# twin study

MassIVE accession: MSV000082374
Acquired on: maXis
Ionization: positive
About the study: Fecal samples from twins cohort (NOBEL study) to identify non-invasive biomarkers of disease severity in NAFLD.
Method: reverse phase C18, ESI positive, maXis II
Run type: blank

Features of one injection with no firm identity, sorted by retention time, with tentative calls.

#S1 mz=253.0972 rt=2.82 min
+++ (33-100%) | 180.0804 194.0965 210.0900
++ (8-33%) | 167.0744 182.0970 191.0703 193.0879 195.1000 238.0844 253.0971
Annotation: [M+H]+ of C15H12N2O2; a weak lead is 3-Hydroxycarbamazepine, NC(=O)N1c2ccccc2C=Cc2ccc(O)cc21 or something close to it. This scan alone may not settle the call. Estimated probability 0.69.
Fragment ions: m/z 180.0804 C13H10N+ (loss of C2H3NO2) | m/z 193.0879 C14H11N+• | m/z 194.0965 C14H12N+ (loss of CHNO2) | m/z 210.0900 C14H12NO+ (loss of HNCO) | m/z 253.0971 C15H13N2O2+ (precursor)
Structure candidates for C15H12N2O2 [M+H]+, most likely first: 3-Hydroxycarbamazepine, NC(=O)N1c2ccccc2C=Cc2ccc(O)cc21 32% | Carbamazepine-10,11-epoxide, NC(=O)N1c2ccccc2C2OC2c2ccccc21 13% | 2-Hydroxycarbamazepine, NC(=O)N1c2ccccc2C=Cc2cc(O)ccc21 7% | 1-hydroxybenzo[b][1]benzazepine-11-carboxamide, NC(=O)N1c2ccccc2C=Cc2cccc(O)c21 5% | 4-hydroxybenzo[b][1]benzazepine-11-carboxamide, NC(=O)N1c2ccccc2C=Cc2c(O)cccc21 3% | not listed 40%

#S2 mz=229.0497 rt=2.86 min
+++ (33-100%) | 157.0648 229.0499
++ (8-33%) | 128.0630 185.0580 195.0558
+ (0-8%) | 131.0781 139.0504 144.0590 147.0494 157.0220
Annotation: Likely formula C13H8O4 ([M+H]+, ion C13H9O4+).

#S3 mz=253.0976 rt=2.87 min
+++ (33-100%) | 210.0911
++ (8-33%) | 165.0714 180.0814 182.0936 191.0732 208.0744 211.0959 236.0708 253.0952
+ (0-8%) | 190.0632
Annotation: [M+H]+ of C15H12N2O2; a weak lead is 3-Hydroxycarbamazepine, NC(=O)N1c2ccccc2C=Cc2ccc(O)cc21 or something close to it. Estimated probability 0.68.
Fragment ions: m/z 208.0744 C14H10NO+ (loss of CH3NO) | m/z 210.0911 C14H12NO+ (loss of HNCO) | m/z 236.0708 C15H10NO2+ (loss of NH3) | m/z 253.0952 C15H13N2O2+ (precursor)
Structure candidates for C15H12N2O2 [M+H]+, most likely first: 3-Hydroxycarbamazepine, NC(=O)N1c2ccccc2C=Cc2ccc(O)cc21 36% | 2-Hydroxycarbamazepine, NC(=O)N1c2ccccc2C=Cc2cc(O)ccc21 7% | Carbamazepine-10,11-epoxide, NC(=O)N1c2ccccc2C2OC2c2ccccc21 7% | 1-hydroxybenzo[b][1]benzazepine-11-carboxamide, NC(=O)N1c2ccccc2C=Cc2cccc(O)c21 3% | not listed 47%

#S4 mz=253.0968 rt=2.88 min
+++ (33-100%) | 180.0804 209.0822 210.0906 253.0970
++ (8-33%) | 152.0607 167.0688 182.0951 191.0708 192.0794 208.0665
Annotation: [M+H]+ of C15H12N2O2; probably 3-Hydroxycarbamazepine, NC(=O)N1c2ccccc2C=Cc2ccc(O)cc21 or a near isomer. Estimated probability 0.74.
Fragment ions: m/z 152.0607 C12H8+• | m/z 180.0804 C13H10N+ (loss of C2H3NO2) | m/z 182.0951 C13H12N+ (loss of C2HNO2) | m/z 192.0794 C14H10N+ (loss of CH3NO2) | m/z 209.0822 C14H11NO+• | m/z 210.0906 C14H12NO+ (loss of HNCO) | m/z 253.0970 C15H13N2O2+ (precursor)
Structure candidates for C15H12N2O2 [M+H]+, most likely first: 3-Hydroxycarbamazepine, NC(=O)N1c2ccccc2C=Cc2ccc(O)cc21 36% | Carbamazepine-10,11-epoxide, NC(=O)N1c2ccccc2C2OC2c2ccccc21 15% | 2-Hydroxycarbamazepine, NC(=O)N1c2ccccc2C=Cc2cc(O)ccc21 7% | 1-hydroxybenzo[b][1]benzazepine-11-carboxamide, NC(=O)N1c2ccccc2C=Cc2cccc(O)c21 6% | 4-hydroxybenzo[b][1]benzazepine-11-carboxamide, NC(=O)N1c2ccccc2C=Cc2c(O)cccc21 3% | not listed 33%

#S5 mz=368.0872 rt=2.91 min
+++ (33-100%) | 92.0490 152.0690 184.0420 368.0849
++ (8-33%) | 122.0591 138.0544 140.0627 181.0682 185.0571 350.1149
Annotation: [M+H]+ of C16H15F2N3O3S, probably Pantoprazole sulfide, COc1ccnc(CSc2nc3ccc(OC(F)F)cc3[nH]2)c1OC. Estimated probability 0.87.
Fragment ions: m/z 92.0490 C6H6N+ | m/z 122.0591 C7H8NO+ | m/z 138.0544 C7H8NO2+ (piece *c1nccc(OC)c1OC) | m/z 140.0627 C3H8F2N3O+ | m/z 185.0571 C10H7N3O+• | m/z 368.0849 C16H16F2N3O3S+ (precursor)
Structure candidates for C16H15F2N3O3S [M+H]+, most likely first: Pantoprazole sulfide, COc1ccnc(CSc2nc3ccc(OC(F)F)cc3[nH]2)c1OC 87% | not listed 13%

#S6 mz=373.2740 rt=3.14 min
+++ (33-100%) | 355.2634 356.2676 373.2758
++ (8-33%) | 185.1324 247.1675 337.2469 371.2524
+ (0-8%) | 121.1004 159.1158 209.1313
Annotation: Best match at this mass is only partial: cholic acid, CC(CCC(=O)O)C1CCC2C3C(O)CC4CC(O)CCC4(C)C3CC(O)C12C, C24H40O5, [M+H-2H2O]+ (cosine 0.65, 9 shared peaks). Ranked ion formulas (unconfirmed): C24H37O3+ 0.94. Under C24H37O3+: fragment formulas: 355.2634 C24H35O2+, 247.1675 C16H23O2+, 185.1324 C14H17+, 159.1158 C12H15+, 121.1004 C9H13+. Mass differences fit H2O to 355.2634.

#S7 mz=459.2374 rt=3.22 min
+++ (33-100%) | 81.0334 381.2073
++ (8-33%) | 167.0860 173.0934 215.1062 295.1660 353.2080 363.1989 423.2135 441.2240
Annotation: Likely formula C26H34O7 ([M+H]+, ion C26H35O7+). Estimated probability 0.83.
Fragment ions: m/z 81.0334 C5H5O+ | m/z 167.0860 C13H11+ | m/z 215.1062 C14H15O2+ | m/z 353.2080 C23H29O3+ (loss of C3H6O4) | m/z 423.2135 C26H31O5+ (loss of 2 H2O) | m/z 441.2240 C26H33O6+ (loss of H2O)

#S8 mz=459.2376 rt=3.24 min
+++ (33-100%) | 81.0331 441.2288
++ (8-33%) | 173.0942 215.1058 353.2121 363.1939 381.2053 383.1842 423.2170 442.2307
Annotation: Likely formula C26H34O7 ([M+H]+, ion C26H35O7+). Estimated probability 0.85.
Fragment ions: m/z 81.0331 C5H5O+ | m/z 215.1058 C14H15O2+ | m/z 353.2121 C23H29O3+ (loss of C3H6O4) | m/z 363.1939 C24H27O3+ (loss of C2H8O4) | m/z 381.2053 C24H29O4+ (loss of C2H6O3) | m/z 383.1842 C23H27O5+ (loss of C3H8O2) | m/z 423.2170 C26H31O5+ (loss of 2 H2O)

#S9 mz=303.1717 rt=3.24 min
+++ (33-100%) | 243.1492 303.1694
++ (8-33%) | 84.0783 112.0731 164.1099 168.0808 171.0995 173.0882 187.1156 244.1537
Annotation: Best ion formula, uncertain: C17H23N2O3+. This scan alone may not settle the call.

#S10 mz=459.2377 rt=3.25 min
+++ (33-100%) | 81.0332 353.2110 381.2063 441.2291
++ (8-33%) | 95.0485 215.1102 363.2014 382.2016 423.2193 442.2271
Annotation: Likely formula C26H34O7 ([M+H]+, ion C26H35O7+). Estimated probability 0.84.
Fragment ions: m/z 81.0332 C5H5O+ | m/z 95.0485 C6H7O+ | m/z 353.2110 C23H29O3+ (loss of C3H6O4) | m/z 381.2063 C24H29O4+ (loss of C2H6O3)

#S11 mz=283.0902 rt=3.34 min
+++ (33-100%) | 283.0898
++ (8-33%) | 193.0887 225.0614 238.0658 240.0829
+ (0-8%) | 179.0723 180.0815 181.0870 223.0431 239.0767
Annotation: Likely formula C16H14N2OS ([M+H]+, ion C16H15N2OS+). Class: Benzazepines. Estimated probability 0.88.
Fragment ions: m/z 179.0723 C13H9N+• | m/z 181.0870 C13H11N+• | m/z 193.0887 C14H11N+• | m/z 223.0431 C14H9NS+• | m/z 239.0767 C15H13NS+• | m/z 240.0829 C15H14NS+ (loss of HNCO) | m/z 283.0898 C16H15N2OS+ (precursor)
Structure candidates for C16H14N2OS [M+H]+, most likely first: 2-methylsulfanylbenzo[b][1]benzazepine-11-carboxamide, CSc1ccc2c(c1)N(C(N)=O)c1ccccc1C=C2 46% | 5-methylsulfanylbenzo[b][1]benzazepine-11-carboxamide, CSC1=Cc2ccccc2N(C(N)=O)c2ccccc21 12% | not listed 42%

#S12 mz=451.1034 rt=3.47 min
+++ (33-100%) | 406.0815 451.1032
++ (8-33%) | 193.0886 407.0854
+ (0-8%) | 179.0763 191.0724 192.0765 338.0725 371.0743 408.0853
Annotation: Best ion formula, uncertain: C20H18F3N4O3S+. Estimated probability 0.56.
Fragment ions: m/z 179.0763 C5H12FN4S+ | m/z 406.0815 C19H15F3N3O2S+ (loss of CH3NO) | m/z 451.1032 C20H18F3N4O3S+ (precursor)

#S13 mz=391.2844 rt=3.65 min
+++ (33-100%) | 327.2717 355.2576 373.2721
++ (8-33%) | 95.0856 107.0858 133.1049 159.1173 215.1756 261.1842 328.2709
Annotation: Ion formula C24H39O4+; adduct and structure open. Some main peaks are unassigned, so the spectrum may be mixed.

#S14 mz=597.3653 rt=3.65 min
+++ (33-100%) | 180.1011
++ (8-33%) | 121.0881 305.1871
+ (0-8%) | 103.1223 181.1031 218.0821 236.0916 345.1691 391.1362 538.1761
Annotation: [M+H]+ of C33H48N4O6, probably Stercobilinogen, CCC1C(=O)NC(Cc2[nH]c(Cc3[nH]c(CC4NC(=O)C(C)C4CC)c(C)c3CCC(=O)O)c(CCC(=O)O)c2C)C1C. Estimated probability 0.73.
Fragment ions: m/z 103.1223 C5H15N2+ | m/z 121.0881 C8H11N+• | m/z 180.1011 C10H14NO2+ | m/z 236.0916 C12H14NO4+ | m/z 345.1691 C20H25O5+
Structure candidates for C33H48N4O6 [M+H]+, most likely first: Stercobilinogen, CCC1C(=O)NC(Cc2[nH]c(Cc3[nH]c(CC4NC(=O)C(C)C4CC)c(C)c3CCC(=O)O)c(CCC(=O)O)c2C)C1C 73% | not listed 27%

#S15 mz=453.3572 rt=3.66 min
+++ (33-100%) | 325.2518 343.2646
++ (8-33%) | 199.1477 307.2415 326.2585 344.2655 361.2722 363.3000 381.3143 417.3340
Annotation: Best ion formula, uncertain: C27H49O5+. Some main peaks are unassigned, so the spectrum may be mixed.

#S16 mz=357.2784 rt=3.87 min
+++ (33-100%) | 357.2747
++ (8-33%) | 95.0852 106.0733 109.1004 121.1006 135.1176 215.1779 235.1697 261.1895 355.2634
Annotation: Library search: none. Ranked ion formulas (unconfirmed): C24H37O2+ 0.89. Under C24H37O2+: fragment formulas: 235.1697 C15H23O2+, 215.1779 C16H23+, 121.1006 C9H13+, 109.1004 C8H13+, 95.0852 C7H11+.

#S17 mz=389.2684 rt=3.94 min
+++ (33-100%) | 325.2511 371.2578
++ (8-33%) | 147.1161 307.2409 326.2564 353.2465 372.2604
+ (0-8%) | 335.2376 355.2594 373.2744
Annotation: [M+H]+ of C24H36O4; a weak lead is 3,12-Diketocholanic acid, CC(CCC(=O)O)C1CCC2C3CCC4CC(=O)CCC4(C)C3CC(=O)C12C or something close to it. Estimated probability 0.51.
Fragment ions: m/z 147.1161 C11H15+ | m/z 307.2409 C23H31+ (loss of CH6O4) | m/z 325.2511 C23H33O+ (loss of CH2O2 + H2O) | m/z 335.2376 C24H31O+ (loss of 3 H2O) | m/z 353.2465 C24H33O2+ (loss of 2 H2O) | m/z 371.2578 C24H35O3+ (loss of H2O)
Structure candidates for C24H36O4 [M+H]+, most likely first: 3,12-Diketocholanic acid, CC(CCC(=O)O)C1CCC2C3CCC4CC(=O)CCC4(C)C3CC(=O)C12C 32% | 7,12-Dioxo-5beta-cholan-24-oic acid, CC(CCC(=O)O)C1CCC2C3C(=O)CC4CCCCC4(C)C3CC(=O)C12C 5% | not listed 63%

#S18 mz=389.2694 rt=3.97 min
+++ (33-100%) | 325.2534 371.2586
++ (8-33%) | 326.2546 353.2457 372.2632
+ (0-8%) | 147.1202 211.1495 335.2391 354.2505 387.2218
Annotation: [M+H]+ of C24H36O4; a weak lead is 3,12-Diketocholanic acid, CC(CCC(=O)O)C1CCC2C3CCC4CC(=O)CCC4(C)C3CC(=O)C12C or something close to it. Estimated probability 0.51.
Fragment ions: m/z 325.2534 C23H33O+ (loss of CH2O2 + H2O) | m/z 353.2457 C24H33O2+ (loss of 2 H2O) | m/z 371.2586 C24H35O3+ (loss of H2O)
Structure candidates for C24H36O4 [M+H]+, most likely first: 3,12-Diketocholanic acid, CC(CCC(=O)O)C1CCC2C3CCC4CC(=O)CCC4(C)C3CC(=O)C12C 32% | 7,12-Dioxo-5beta-cholan-24-oic acid, CC(CCC(=O)O)C1CCC2C3C(=O)CC4CCCCC4(C)C3CC(=O)C12C 5% | not listed 63%

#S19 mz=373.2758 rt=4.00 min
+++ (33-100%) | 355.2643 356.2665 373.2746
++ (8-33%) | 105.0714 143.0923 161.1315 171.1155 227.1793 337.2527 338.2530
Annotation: Ion formula C24H37O3+; adduct and structure open. This scan alone may not settle the call.

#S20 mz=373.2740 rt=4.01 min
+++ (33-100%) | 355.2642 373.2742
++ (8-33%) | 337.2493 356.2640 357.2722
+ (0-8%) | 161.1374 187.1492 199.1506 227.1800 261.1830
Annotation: Ion formula C24H37O3+; adduct and structure open. This scan alone may not settle the call.

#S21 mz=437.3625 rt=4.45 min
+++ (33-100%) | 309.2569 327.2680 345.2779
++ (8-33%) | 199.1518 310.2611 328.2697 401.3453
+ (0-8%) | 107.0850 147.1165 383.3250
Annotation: Likely formula C27H48O4 ([M+H]+, ion C27H49O4+). Some main peaks are unassigned, so the spectrum may be mixed.

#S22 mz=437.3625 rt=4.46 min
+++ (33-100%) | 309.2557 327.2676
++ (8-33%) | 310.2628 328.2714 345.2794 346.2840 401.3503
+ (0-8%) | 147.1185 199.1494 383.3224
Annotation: Best ion formula, uncertain: C27H49O4+. This scan alone may not settle the call. Some main peaks are unassigned, so the spectrum may be mixed.

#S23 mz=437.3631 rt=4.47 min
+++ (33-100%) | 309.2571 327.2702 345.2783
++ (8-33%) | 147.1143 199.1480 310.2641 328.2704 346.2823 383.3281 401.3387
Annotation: Best ion formula, uncertain: C27H49O4+. This scan alone may not settle the call. Some main peaks are unassigned, so the spectrum may be mixed.

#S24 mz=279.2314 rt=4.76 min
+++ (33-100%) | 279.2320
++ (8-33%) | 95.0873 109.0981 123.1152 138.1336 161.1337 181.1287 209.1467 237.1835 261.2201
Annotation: Likely formula C18H30O2 ([M+H]+, ion C18H31O2+).

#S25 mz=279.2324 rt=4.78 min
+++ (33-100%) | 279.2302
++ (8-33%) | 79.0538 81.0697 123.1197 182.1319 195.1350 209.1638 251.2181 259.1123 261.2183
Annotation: Best ion formula, uncertain: C18H31O2+.

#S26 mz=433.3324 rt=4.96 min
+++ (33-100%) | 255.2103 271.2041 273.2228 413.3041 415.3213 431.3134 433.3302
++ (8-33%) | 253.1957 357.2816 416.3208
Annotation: Likely formula C27H44O4 ([M+H]+, ion C27H45O4+).

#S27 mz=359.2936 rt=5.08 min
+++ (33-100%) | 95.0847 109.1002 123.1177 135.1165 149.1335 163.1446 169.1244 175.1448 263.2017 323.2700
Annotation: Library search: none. Formula: undetermined. By mass alone: 135.1165 C10H15+, 109.1002 C8H13+, 95.0847 C7H11+.

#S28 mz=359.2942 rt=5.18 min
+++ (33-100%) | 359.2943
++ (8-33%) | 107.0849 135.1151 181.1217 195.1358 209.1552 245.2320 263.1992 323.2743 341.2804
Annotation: Ion formula C24H39O2+; adduct and structure open. This scan alone may not settle the call.

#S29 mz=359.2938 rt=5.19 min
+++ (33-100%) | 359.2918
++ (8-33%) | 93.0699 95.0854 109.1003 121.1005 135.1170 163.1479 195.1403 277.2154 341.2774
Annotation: Ion formula C24H39O2+; adduct and structure open. Class: Steroids and steroid derivatives. Estimated probability 1.00.
Fragment ions: m/z 93.0699 C7H9+ | m/z 95.0854 C7H11+ | m/z 109.1003 C8H13+ | m/z 121.1005 C9H13+ | m/z 135.1170 C10H15+ | m/z 163.1479 C12H19+ (loss of C12H20O2) | m/z 277.2154 C18H29O2+ (loss of C6H10) | m/z 359.2918 C24H39O2+ (precursor)

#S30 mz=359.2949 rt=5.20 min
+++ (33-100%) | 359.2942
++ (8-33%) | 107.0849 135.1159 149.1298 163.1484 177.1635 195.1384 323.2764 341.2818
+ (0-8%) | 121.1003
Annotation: [M+H-H2O]+ of C24H40O3; best candidate, uncertain: Lithocholic acid, CC(CCC(=O)O)C1CCC2C3CCC4CC(O)CCC4(C)C3CCC12C. Estimated probability 0.52.
Fragment ions: m/z 107.0849 C8H11+ | m/z 121.1003 C9H13+ | m/z 135.1159 C10H15+ | m/z 163.1484 C12H19+ (loss of C12H20O2) | m/z 177.1635 C13H21+ (loss of C11H18O2) | m/z 195.1384 C12H19O2+ (loss of C12H20) | m/z 341.2818 C24H37O+ (loss of H2O) | m/z 359.2942 C24H39O2+ (precursor)
Structure candidates for C24H40O3 [M+H-H2O]+, most likely first: Lithocholic acid, CC(CCC(=O)O)C1CCC2C3CCC4CC(O)CCC4(C)C3CCC12C 52% | CC(CCC(=O)O)C1CCC2C3CCC4(O)CCCCC4(C)C3CCC12C 4% | CC(CCC(=O)O)C1CCC2C3CCC4CCCC(O)C4(C)C3CCC12C 4% | not listed 40%
